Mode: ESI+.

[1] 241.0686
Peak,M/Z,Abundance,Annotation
1,152.9188,3,
2,159.0652,40,C7H11O4+
3,181.0474,100,C7H10NaO4+
4,237.9278,3,
5,241.0682,62,precursor
Annotation: Tentatively triacetin, CC(=O)OCC(COC(C)=O)OC(C)=O (C9H14O6, [M+Na]+). (p = 0.58). RT = 2 s.
Candidates for C9H14O6 [M+Na]+, with the chance of each: triacetin, CC(=O)OCC(COC(C)=O)OC(C)=O, p=58% | dimethyl 3-acetyloxypentanedioate, COC(=O)CC(CC(=O)OC)OC(C)=O, p=5% | none of these, p=37%

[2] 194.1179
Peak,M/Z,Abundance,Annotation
1,58.0657,18,C3H8N+
2,107.0493,4,C7H7O+
3,135.0442,70,C8H7O2+
4,194.1178,100,precursor
Annotation: Tentatively (4-carboxyphenyl)methyl-trimethylazanium, C[N+](C)(C)Cc1ccc(C(=O)O)cc1 (C11H16NO2, [M]+). (p = 0.58). RT = 2 s.
Candidates for C11H16NO2 [M]+, with the chance of each: (4-carboxyphenyl)methyl-trimethylazanium, C[N+](C)(C)Cc1ccc(C(=O)O)cc1, p=58% | (3-carboxyphenyl)methyl-trimethylazanium, C[N+](C)(C)Cc1cccc(C(=O)O)c1, p=6% | none of these, p=36%

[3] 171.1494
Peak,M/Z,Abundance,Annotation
1,55.0548,7,C4H7+
2,72.0448,76,C3H6NO+
3,83.0858,22,C6H11+
4,89.0711,97,C3H9N2O+
5,107.9505,3,
6,125.9610,10,
7,130.9663,14,
8,148.9775,30,
9,171.1494,100,precursor
Annotation: Ion C9H19N2O+, likely [M+H]+ of C9H18N2O; structure open. (p = 0.89). RT = 3 s.
Candidates for C9H18N2O [M+H]+, with the chance of each: 3-Cyclohexyl-1,1-dimethylurea, CN(C)C(=O)NC1CCCCC1, p=28% | none of these, p=72%

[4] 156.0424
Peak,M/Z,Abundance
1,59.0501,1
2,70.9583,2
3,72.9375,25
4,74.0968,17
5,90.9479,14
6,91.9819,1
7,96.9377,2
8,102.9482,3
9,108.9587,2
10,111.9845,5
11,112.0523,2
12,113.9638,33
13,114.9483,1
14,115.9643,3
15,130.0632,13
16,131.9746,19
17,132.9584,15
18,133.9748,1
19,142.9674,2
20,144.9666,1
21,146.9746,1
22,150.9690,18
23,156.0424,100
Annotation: Likely inorganic or metal-containing ion. A better scan would help confirm this. (p = 0.77). RT = 3 s

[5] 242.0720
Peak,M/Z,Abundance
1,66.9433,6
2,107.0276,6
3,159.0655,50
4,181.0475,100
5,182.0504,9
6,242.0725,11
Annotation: Tentatively triacetin, CC(=O)OCC(COC(C)=O)OC(C)=O (C9H14O6, [M+Na]+). The selected precursor is its M+1 isotope peak. (p = 0.54). RT = 4 s

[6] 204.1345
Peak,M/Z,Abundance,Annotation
1,70.0655,7,C4H8N+
2,84.0810,100,C5H10N+
3,129.1024,36,C6H13N2O+
4,130.0865,21,C6H12NO2+
5,137.9974,6,
6,141.1022,8,C7H13N2O+
7,147.1129,11,C6H15N2O2+
8,156.0078,4,
9,165.9413,4,
10,165.9925,6,
11,166.9495,4,
12,182.9440,13,
13,183.9523,7,
14,187.1080,14,C8H15N2O3+
15,192.9862,5,
16,193.9875,31,
17,194.9441,6,
18,194.9840,10,
19,204.1344,14,precursor
Annotation: Likely GK dipeptide, NCCCCC(NC(=O)CN)C(=O)O or a close isomer (C8H17N3O3, [M+H]+). Likely class: Carboxylic acids and derivatives. (p = 0.74). RT = 14 s.
Candidates for C8H17N3O3 [M+H]+, with the chance of each: GK dipeptide, NCCCCC(NC(=O)CN)C(=O)O, p=74% | none of these, p=26%

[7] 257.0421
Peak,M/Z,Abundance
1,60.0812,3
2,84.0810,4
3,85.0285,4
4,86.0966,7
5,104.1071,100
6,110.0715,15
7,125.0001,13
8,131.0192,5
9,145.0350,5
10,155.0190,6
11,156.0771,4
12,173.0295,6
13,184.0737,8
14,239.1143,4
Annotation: Ion formula probably C7H14O8P+. This ion alone may not settle the call. Much of the strong signal is not assigned to this ion. RT = 14 s

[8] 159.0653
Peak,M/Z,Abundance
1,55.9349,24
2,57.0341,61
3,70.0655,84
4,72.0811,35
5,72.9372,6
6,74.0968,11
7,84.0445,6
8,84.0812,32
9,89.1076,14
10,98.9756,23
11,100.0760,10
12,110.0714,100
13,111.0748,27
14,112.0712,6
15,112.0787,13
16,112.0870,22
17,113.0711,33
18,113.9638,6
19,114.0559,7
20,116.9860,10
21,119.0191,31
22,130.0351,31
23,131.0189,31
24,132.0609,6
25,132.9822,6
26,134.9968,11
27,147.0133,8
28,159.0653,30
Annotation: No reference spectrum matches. Formula: undetermined. Fragments with one fitting formula: 113.0711 C5H9N2O+, 110.0714 C5H8N3+, 84.0445 C4H6NO+, 57.0341 C3H5O+. Often a marker: 110.0714 (histidine immonium); isomers are possible. RT = 14 s

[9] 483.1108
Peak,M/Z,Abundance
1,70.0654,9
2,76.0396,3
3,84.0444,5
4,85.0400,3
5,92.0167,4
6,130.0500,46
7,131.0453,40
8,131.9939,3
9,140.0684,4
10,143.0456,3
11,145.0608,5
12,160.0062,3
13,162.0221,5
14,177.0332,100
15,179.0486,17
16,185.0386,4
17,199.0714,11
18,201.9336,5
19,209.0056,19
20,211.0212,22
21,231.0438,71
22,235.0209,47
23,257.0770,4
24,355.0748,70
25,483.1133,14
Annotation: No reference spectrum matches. Formula: undetermined. Fragments with one fitting formula: 145.0608 C5H9N2O3+, 130.0500 C5H8NO3+, 70.0654 C4H8N+. RT = 16 s

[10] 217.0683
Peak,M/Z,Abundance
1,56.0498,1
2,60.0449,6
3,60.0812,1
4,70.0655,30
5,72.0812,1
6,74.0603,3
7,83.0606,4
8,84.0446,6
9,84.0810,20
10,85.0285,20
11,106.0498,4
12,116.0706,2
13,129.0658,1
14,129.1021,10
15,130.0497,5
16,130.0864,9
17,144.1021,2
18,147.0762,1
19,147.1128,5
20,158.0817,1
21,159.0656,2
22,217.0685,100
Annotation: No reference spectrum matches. Formula: undetermined. Fragments with one fitting formula: 106.0498 C3H8NO3+, 84.0446 C4H6NO+, 83.0606 C4H7N2+, 74.0603 C3H8NO+, 70.0655 C4H8N+, 60.0449 C2H6NO+. Often a marker: 84.0446 (glutamate or glutamine fragment), 70.0655 (proline immonium); isomers are possible. RT = 16 s

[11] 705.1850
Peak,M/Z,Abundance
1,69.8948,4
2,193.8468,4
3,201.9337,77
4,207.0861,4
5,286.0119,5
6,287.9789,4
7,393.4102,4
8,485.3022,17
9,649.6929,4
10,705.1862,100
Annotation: Composition C27H38NaO20+; not identified further. A better scan would help confirm this. RT = 16 s

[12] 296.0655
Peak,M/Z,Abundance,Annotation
1,86.0965,16,C5H12N+
2,104.1070,100,C5H14NO+ choline
3,236.9926,26,C5H11KO6P+ (*CCOP(=O)([O-])OCC(O)CO)
4,296.0658,22,precursor
Annotation: [M+K]+ of C8H20NO6P, probably Glycero-3-phosphocholine, C[N+](C)(C)CCOP(=O)([O-])OCC(O)CO. Likely class: Glycerophospholipids. (p = 0.87). RT = 17 s.
Candidates for C8H20NO6P [M+K]+, with the chance of each: Glycero-3-phosphocholine, C[N+](C)(C)CCOP(=O)([O-])OCC(O)CO, p=87% | none of these, p=13%

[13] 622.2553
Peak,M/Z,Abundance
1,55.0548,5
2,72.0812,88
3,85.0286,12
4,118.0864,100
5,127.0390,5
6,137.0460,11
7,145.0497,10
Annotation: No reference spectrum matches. Formula: undetermined. Fragments with one fitting formula: 137.0460 C5H5N4O+, 118.0864 C5H12NO2+, 85.0286 C4H5O2+, 72.0812 C4H10N+. RT = 19 s

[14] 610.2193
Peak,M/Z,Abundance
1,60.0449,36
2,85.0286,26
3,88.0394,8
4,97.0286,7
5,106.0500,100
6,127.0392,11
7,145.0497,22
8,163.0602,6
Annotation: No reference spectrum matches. Ranked ion formulas (unconfirmed): C21H40NO19+, score 0.90. Assuming C21H40NO19+: fragments: 163.0602 C6H11O5+, 145.0497 C6H9O4+, 127.0392 C6H7O3+, 97.0286 C5H5O2+, 85.0286 C4H5O2+. RT = 20 s

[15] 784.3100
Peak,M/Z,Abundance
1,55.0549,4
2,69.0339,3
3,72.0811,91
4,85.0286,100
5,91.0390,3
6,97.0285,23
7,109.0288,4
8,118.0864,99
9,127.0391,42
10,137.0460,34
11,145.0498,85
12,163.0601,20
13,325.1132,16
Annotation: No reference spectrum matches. Formula: undetermined. Fragments with one fitting formula: 137.0460 C5H5N4O+, 127.0391 C6H7O3+, 118.0864 C5H12NO2+, 97.0285 C5H5O2+, 85.0286 C4H5O2+, 72.0811 C4H10N+. RT = 20 s

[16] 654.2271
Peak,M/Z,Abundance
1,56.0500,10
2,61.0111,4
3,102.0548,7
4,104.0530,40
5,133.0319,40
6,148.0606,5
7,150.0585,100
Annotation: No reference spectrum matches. Formula: undetermined. Fragments with one fitting formula: 102.0548 C4H8NO2+, 56.0500 C3H6N+. RT = 20 s

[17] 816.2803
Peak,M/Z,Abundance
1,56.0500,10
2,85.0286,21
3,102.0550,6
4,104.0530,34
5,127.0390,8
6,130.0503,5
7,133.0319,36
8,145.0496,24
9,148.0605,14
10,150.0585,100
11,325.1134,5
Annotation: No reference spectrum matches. Formula: undetermined. Fragments with one fitting formula: 130.0503 C5H8NO3+, 127.0390 C6H7O3+, 102.0550 C4H8NO2+, 85.0286 C4H5O2+, 56.0500 C3H6N+. RT = 21 s

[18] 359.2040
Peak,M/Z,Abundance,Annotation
1,60.0562,10,
2,70.0655,24,C4H8N+
3,72.0812,5,C4H10N+
4,84.0809,3,C5H10N+
5,86.0602,5,C4H8NO+
6,86.0967,7,C5H12N+
7,104.1070,2,C5H14NO+
8,112.0871,10,C5H10N3+
9,113.0708,2,C5H9N2O+
10,114.0550,6,C5H8NO2+
11,114.0664,23,C4H8N3O+
12,115.0867,13,C5H11N2O+
13,116.0708,18,C5H10NO2+
14,129.1024,3,C6H13N2O+
15,130.0863,4,C6H12NO2+
16,130.0976,4,C5H12N3O+
17,147.1131,7,C6H15N2O2+
18,157.1087,3,C6H13N4O+
19,158.0927,35,C6H12N3O2+
20,175.1193,50,C6H15N4O2+
21,184.0736,2,
22,185.0916,4,C8H13N2O3+
23,185.1647,3,C10H21N2O+
24,186.1244,3,C8H16N3O2+
25,187.1078,3,C8H15N2O3+
26,229.1299,25,C9H17N4O3+
27,341.1936,3,C14H25N6O4+
28,359.2043,100,precursor
Annotation: Ion C14H27N6O5+, likely [M+H]+ of C14H26N6O5; structure open. (p = 0.75). RT = 21 s

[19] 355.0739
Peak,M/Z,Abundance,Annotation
1,76.0219,4,C2H6NS+
2,76.0396,6,C2H6NO2+
3,85.0287,3,
4,85.0397,11,C3H5N2O+
5,86.0966,5,C5H12N+
6,92.0166,9,C2H6NOS+
7,99.0554,4,
8,104.1072,18,C5H14NO+
9,107.9936,6,
10,112.0394,4,C5H6NO2+
11,113.0345,7,C4H5N2O2+
12,130.0501,36,C5H8NO3+
13,131.0453,40,C4H7N2O3+
14,131.9935,6,
15,145.0608,3,
16,162.0226,8,C5H8NO3S+
17,177.0331,100,C5H9N2O3S+
18,179.0485,10,C5H11N2O3S+
19,184.0737,16,
20,209.0053,13,C5H9N2O3S2+
21,211.0208,14,C5H11N2O3S2+
22,235.0209,31,C7H11N2O3S2+
23,355.0750,20,precursor
Annotation: Likely Cys-Gly disulfide, NC(CSSCC(N)C(=O)NCC(=O)O)C(=O)NCC(=O)O or a close isomer (C10H18N4O6S2, [M+H]+). Likely class: Carboxylic acids and derivatives. (p = 0.74). RT = 22 s.
Candidates for C10H18N4O6S2 [M+H]+, with the chance of each: Cys-Gly disulfide, NC(CSSCC(N)C(=O)NCC(=O)O)C(=O)NCC(=O)O, p=74% | none of these, p=26%

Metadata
Source: Mus musculus
Mass spectrometer: Q Exactive
Study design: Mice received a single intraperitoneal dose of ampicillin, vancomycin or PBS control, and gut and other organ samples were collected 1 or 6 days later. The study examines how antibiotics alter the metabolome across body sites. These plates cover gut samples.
Sample metadata: method: reverse phase C18, positive ESI, Q Exactive; extract: methanol-water (1:1); material: liver
Data set: ABX 3D Mouse Plates 1-16
Repository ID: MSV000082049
